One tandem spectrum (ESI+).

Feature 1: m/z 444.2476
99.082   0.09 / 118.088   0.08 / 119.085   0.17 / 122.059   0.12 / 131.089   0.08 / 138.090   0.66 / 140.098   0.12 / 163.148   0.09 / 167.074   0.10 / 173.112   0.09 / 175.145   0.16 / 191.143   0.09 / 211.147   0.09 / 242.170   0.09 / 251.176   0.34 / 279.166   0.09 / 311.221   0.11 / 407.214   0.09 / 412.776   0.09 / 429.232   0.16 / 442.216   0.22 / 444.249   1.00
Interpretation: By mass alone: 163.148 C12H19+, 119.085 C9H11+. No confident formula. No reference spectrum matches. It comes off at 5.4 min.

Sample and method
Organism: Mus musculus
MS platform: maXis
Method: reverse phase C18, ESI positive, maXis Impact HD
Extract: ethanol-water (9:1)
Strain: C57Bl/6
Treatment: normal chow diet
Material: feces
Antibiotics: none
Time: 2 months
Study: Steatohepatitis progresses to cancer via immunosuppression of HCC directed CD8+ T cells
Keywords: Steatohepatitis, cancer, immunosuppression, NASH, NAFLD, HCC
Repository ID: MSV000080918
